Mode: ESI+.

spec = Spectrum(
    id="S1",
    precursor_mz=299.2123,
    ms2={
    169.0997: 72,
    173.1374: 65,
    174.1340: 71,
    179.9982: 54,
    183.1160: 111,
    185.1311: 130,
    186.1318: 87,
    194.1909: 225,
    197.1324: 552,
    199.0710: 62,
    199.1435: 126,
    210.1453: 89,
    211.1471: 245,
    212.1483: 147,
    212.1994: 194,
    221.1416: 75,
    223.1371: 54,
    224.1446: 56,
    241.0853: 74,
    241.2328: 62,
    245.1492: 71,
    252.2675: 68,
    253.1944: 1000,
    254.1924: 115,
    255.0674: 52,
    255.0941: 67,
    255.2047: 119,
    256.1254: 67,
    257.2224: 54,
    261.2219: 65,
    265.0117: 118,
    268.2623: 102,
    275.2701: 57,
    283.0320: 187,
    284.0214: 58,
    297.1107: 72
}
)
Tentative formulas, best first: C19H27N2O+ 0.25. Observed at 6.2 min.

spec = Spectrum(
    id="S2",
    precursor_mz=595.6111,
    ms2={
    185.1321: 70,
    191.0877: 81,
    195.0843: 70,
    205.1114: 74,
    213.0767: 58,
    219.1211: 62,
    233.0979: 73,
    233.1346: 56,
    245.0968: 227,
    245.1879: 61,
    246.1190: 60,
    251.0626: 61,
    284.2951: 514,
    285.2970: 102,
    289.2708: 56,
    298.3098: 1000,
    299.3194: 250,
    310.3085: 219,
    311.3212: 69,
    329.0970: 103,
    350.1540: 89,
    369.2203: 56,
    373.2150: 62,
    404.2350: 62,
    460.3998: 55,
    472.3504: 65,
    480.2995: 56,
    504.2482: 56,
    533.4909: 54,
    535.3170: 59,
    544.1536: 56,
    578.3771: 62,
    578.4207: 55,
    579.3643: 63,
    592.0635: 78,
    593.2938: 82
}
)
The ion at 298.3098 would be the monomer if this is a proton-bound dimer. Tentative formulas, best first: C38H79N2O2+ 0.17. Observed at 8.8 min.

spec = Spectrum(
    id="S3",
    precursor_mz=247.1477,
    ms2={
    202.0760: 135,
    204.1012: 68,
    205.0999: 54,
    206.1056: 101,
    216.0928: 59,
    217.1007: (564, "C17H13+ (loss of C2H6)"),
    218.1042: 302,
    229.1030: 49,
    231.1164: (94, "C18H15+ (loss of CH4)"),
    232.1234: (1000, "C18H16+•"),
    233.1276: 221,
    234.1279: 115,
    247.1455: (227, "precursor")
}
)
Best ion formula, uncertain: C19H19+. (p = 0.61). Observed at 6.5 min.

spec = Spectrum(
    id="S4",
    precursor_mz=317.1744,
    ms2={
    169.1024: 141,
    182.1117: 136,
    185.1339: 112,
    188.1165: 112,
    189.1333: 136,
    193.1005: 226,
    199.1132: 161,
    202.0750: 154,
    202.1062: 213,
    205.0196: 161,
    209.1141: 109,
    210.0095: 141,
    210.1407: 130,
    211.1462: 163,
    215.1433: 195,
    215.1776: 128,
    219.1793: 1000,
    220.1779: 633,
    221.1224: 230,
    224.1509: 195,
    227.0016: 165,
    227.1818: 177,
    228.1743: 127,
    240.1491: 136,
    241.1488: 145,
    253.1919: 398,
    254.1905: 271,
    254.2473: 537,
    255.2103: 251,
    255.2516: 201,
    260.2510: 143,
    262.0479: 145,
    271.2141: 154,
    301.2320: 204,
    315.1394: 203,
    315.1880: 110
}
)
Best ion formula, uncertain: C19H25O4+. The call may need more than this one scan. Some main peaks are unassigned, so the spectrum may be mixed. Observed at 5.7 min.

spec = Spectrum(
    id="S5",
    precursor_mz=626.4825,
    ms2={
    216.0885: 46,
    244.1148: 61,
    261.0915: 69,
    283.2627: (1000, "C18H35O2+"),
    284.2624: 121,
    285.2723: 52,
    336.2561: 44,
    343.1557: 73,
    346.1256: 45,
    357.1208: 40,
    441.2614: 47,
    450.3013: 41,
    456.1764: 45,
    461.1965: 40,
    477.2305: 50,
    528.3351: 42,
    609.2972: 61,
    611.3098: 48,
    623.3607: 40
}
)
Best ion formula, uncertain: C32H68NO10+. (p = 0.54). Observed at 8.4 min.

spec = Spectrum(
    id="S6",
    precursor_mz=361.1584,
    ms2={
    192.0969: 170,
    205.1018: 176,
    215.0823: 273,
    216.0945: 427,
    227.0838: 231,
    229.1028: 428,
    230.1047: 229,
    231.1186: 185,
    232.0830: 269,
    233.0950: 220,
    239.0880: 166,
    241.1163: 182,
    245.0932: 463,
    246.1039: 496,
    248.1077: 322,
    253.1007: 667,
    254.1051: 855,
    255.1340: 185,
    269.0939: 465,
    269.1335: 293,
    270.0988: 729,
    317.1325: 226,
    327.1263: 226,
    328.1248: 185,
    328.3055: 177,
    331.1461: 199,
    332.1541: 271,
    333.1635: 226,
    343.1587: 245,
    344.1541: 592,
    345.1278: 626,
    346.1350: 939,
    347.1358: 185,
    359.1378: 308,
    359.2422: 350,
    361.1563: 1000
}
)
Tentative formulas, best first: C19H25N2O3S+ 0.17. Precursor loses CO to 333.1635. Observed at 7.1 min.

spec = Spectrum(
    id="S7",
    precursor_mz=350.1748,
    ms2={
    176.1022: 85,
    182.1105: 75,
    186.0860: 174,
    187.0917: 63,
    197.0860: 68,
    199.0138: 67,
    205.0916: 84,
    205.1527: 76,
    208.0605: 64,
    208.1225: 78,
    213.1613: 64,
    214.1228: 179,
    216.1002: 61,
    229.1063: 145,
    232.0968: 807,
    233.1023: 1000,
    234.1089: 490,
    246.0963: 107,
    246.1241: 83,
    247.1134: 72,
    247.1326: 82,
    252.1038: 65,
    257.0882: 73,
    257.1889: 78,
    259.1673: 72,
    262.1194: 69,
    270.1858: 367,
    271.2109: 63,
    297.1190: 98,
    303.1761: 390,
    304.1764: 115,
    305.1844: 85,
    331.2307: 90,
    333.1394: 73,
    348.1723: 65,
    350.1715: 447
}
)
Best ion formula, uncertain: C22H24NO3+. Observed at 5.5 min.

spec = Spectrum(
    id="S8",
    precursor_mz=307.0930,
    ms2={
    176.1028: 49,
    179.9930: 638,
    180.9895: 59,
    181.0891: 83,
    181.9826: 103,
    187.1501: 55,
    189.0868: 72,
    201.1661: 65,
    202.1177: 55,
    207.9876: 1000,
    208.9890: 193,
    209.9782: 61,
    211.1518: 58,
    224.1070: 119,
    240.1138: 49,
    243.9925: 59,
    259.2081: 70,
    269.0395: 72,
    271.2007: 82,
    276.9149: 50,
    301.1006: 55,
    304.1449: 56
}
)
Tentative formulas, best first: C14H15N2O6+ 0.17; C15H19N2OS2+ 0.11. Observed at 5.8 min.

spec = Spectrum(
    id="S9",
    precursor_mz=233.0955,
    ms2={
    178.0765: 53,
    189.0697: (334, "C15H9+ (loss of C2H4O)"),
    190.0766: (410, "C15H10+•"),
    191.0844: (89, "C15H11+ (loss of C2H2O)"),
    202.0760: 251,
    203.0852: (580, "C16H11+ (loss of CH2O)"),
    204.0935: (548, "C16H12+•"),
    205.1000: (754, "C16H13+ (loss of CO)"),
    206.1059: 147,
    213.0738: 41,
    215.0856: (1000, "C17H11+ (loss of H2O)"),
    216.0896: 252,
    218.0727: (473, "C16H10O+•"),
    218.1161: 54,
    219.0746: 106,
    231.0824: 181,
    233.0960: (466, "precursor")
}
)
Likely formula C17H12O ([M+H]+, ion C17H13O+). (p = 0.87). Observed at 5.8 min.

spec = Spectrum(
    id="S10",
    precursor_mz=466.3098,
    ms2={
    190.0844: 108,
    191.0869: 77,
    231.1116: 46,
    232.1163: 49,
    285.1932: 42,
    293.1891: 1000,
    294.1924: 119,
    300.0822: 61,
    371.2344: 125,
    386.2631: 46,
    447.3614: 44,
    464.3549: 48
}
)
Tentative formulas, best first: C25H44N3O3S+ 0.10. Observed at 9.2 min.

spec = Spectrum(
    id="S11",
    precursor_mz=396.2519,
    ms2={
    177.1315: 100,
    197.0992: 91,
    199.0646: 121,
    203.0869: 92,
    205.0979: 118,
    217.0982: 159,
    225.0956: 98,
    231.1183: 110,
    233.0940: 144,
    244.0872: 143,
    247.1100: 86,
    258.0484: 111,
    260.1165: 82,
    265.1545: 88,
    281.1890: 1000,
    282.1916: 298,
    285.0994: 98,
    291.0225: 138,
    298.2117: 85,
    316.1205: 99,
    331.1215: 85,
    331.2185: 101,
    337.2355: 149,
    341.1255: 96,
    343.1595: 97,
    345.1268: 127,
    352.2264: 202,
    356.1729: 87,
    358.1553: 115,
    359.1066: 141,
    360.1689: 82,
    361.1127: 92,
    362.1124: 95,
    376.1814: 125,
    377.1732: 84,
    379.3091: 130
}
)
Best ion formula, uncertain: C25H34NO3+. Some main peaks are unassigned, so the spectrum may be mixed. Observed at 5.6 min.

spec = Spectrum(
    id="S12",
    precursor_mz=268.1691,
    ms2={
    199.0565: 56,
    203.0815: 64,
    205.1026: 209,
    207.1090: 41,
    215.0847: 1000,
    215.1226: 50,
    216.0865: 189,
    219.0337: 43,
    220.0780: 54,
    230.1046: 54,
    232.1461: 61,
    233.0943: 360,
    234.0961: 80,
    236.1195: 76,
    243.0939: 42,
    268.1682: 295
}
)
Best ion formula, uncertain: C18H22NO+. The call may need more than this one scan. Some main peaks are unassigned, so the spectrum may be mixed. Observed at 5.9 min.

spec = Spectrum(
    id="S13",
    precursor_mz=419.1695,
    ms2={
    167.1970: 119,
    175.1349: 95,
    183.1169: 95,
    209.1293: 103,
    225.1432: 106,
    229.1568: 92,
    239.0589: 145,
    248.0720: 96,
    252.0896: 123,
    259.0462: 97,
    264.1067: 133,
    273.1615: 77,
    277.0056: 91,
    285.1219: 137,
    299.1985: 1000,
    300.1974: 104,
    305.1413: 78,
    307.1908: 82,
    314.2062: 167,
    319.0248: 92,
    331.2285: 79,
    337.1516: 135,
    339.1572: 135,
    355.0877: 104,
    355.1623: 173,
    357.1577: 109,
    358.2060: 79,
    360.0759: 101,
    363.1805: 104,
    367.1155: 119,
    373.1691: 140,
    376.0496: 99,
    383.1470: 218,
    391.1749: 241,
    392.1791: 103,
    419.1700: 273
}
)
Precursor loses CO to 391.1749, 2 H2O to 383.1470. Observed at 5.5 min.

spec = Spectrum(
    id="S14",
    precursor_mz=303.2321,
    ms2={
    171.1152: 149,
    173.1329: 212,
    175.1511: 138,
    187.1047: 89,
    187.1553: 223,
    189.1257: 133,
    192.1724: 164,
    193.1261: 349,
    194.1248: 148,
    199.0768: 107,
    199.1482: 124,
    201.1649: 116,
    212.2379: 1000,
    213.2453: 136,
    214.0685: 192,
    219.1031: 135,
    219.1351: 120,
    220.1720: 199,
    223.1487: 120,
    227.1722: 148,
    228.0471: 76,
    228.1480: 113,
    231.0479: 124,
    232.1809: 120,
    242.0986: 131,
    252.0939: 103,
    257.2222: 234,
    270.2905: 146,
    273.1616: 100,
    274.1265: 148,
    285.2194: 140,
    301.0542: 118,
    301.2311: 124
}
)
Best ion formula, uncertain: C20H31O2+. Some main peaks are unassigned, so the spectrum may be mixed. Observed at 6.7 min.

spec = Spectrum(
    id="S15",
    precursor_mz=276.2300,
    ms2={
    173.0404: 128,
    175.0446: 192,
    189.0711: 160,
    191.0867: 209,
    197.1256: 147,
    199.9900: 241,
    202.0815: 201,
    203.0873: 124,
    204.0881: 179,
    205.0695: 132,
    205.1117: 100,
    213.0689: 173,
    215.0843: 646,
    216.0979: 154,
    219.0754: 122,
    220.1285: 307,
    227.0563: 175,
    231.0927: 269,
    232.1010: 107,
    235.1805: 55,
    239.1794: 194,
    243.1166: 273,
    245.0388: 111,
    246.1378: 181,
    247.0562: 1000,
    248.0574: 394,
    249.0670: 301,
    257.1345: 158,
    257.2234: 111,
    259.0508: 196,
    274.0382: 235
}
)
Ion formula C16H31NNaO+; adduct and structure open. This ion alone may not settle the call. Observed at 7.1 min.

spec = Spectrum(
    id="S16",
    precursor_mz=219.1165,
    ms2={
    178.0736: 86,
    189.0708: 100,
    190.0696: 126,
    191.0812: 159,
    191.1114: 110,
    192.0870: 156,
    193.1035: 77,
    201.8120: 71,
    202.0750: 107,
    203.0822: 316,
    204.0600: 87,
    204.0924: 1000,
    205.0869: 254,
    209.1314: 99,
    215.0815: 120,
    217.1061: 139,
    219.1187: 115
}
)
Best ion formula, uncertain: C17H15+. The call may need more than this one scan. Some main peaks are unassigned, so the spectrum may be mixed. Observed at 6.0 min.

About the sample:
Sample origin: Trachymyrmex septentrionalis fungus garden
Mass spectrometer: maXis
Method: C18 reversed phase, ESI, maXis Q-TOF
Material: fungus garden
Extract: dichloromethane/methanol
Dataset: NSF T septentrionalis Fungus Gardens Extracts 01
